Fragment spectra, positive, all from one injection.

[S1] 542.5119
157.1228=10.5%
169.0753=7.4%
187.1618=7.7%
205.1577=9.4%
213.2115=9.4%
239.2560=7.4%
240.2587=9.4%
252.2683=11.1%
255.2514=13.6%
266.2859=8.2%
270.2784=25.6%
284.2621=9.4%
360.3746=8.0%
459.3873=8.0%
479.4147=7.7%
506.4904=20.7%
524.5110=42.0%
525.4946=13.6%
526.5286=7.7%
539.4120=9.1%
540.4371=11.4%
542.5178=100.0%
The ion is C33H68NO4+. This scan alone may not settle the call. RT = 548 s

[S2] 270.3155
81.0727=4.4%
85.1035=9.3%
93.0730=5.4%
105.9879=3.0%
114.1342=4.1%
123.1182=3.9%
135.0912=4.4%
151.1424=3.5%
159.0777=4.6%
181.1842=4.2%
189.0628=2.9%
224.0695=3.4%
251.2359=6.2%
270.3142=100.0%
The ion is C18H40N+. This scan alone may not settle the call. RT = 548 s

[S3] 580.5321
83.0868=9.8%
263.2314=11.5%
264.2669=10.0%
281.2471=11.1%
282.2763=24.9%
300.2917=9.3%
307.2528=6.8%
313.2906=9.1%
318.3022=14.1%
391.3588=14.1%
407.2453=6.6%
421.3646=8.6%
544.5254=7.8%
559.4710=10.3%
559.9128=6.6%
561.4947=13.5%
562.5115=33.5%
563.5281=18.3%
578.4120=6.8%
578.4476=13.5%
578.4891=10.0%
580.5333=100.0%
Ion formula probably C36H70NO4+. This scan alone may not settle the call. RT = 551 s.
Peak assignments: 83.0868 C6H11+; 264.2669 C18H34N+; 281.2471 C18H33O2+; 282.2763 C18H36NO+; 300.2917 C18H38NO2+; 313.2906 C23H37+; 318.3022 C18H40NO3+; 391.3588 C26H47O2+; 421.3646 C27H49O3+; 580.5333 precursor

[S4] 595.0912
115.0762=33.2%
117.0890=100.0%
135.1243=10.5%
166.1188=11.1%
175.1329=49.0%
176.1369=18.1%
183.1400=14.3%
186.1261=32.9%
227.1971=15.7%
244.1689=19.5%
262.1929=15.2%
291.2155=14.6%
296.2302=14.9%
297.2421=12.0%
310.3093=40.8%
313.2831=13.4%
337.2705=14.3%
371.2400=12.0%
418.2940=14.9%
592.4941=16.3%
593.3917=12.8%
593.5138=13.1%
Unassigned. RT = 551 s

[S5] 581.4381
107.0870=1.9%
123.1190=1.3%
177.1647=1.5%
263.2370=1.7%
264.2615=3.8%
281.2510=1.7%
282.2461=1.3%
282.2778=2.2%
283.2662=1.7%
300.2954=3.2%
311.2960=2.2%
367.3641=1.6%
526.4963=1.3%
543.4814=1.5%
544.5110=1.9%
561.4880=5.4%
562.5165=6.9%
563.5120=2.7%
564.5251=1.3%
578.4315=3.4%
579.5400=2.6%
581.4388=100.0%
Ion formula probably C32H62NaO7+. This scan alone may not settle the call. RT = 552 s

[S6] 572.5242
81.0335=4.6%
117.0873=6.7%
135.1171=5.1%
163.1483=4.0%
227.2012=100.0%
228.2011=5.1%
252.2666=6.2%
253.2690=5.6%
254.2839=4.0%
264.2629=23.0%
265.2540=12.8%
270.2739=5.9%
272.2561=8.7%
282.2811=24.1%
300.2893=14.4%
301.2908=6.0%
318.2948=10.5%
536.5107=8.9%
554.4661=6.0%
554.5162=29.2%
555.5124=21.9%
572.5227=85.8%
A weak lead: Cer 34:0;O4, C34H69NO5, [M+H]+. RT = 553 s.
Peak assignments: 81.0335 C5H5O+; 135.1171 C10H15+; 227.2012 C14H27O2+; 252.2666 C17H34N+; 265.2540 C18H33O+; 272.2561 C16H34NO2+; 282.2811 C18H36NO+; 300.2893 C18H38NO2+; 554.5162 C34H68NO4+ (loss of H2O); 572.5227 precursor

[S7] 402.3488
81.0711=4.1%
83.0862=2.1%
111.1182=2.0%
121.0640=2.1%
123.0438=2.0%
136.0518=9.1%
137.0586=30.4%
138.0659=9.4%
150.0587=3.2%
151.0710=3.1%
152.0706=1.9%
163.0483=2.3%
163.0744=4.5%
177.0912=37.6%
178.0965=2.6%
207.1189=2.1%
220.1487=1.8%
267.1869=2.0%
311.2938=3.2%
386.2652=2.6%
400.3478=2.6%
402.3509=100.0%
Fragments with one fitting formula: 111.1182 C8H15+, 83.0862 C6H11+, 81.0711 C6H9+. Candidate ion formulas, none certain: C25H44N3O+, score 0.10. RT = 553 s

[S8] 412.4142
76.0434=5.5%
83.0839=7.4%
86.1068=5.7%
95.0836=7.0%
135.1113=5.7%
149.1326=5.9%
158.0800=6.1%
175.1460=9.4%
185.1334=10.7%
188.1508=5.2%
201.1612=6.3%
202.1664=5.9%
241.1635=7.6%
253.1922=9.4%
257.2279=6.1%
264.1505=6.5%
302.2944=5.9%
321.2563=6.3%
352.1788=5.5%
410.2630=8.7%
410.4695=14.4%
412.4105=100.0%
The ion is C26H54NO2+. This scan alone may not settle the call. RT = 555 s

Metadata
Source: Homo sapiens
Instrument: maXis
Study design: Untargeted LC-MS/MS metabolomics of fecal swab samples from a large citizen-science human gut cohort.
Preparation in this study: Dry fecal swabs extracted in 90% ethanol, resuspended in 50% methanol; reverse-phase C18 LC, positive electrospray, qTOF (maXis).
Clinical group: healthy
Extract: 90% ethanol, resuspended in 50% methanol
Material: feces
Project: AmericanGut3K dataset
Keywords: Fecal
Accession: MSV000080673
